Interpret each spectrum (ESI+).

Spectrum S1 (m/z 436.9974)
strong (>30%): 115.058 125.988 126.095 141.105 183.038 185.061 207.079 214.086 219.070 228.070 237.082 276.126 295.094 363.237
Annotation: Formula candidates: C18H18BrN2O2S2+ 0.10. Fragments with one fitting formula: 141.105 C7H13N2O+. It comes off at 4.4 min.

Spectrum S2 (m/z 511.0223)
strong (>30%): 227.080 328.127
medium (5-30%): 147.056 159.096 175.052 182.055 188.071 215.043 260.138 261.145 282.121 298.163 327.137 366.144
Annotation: Formula candidates: C18H25BrKN4O2S2+ 0.42. It comes off at 4.6 min.

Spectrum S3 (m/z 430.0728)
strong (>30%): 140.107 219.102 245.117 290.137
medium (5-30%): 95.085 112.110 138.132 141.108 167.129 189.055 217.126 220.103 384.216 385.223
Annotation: Formula candidates: C16H20N3O7S2+ 0.10; C18H21ClNO7S+ 0.09. It comes off at 4.9 min.

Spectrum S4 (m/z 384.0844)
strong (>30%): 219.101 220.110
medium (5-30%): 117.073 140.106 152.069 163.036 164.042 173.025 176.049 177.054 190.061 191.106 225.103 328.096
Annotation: Formula candidates: C15H18N3O7S+ 0.44. It comes off at 4.9 min.

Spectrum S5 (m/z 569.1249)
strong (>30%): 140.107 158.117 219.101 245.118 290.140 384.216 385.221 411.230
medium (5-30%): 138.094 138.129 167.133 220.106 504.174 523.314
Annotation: Fragments with one fitting formula: 138.129 C9H16N+. It comes off at 5.0 min.

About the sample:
MS platform: maXis
Method: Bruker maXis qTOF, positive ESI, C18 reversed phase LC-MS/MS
Run type: standard
Material: natural product library compound MLS001140850
Study: NIH Natural Products Library
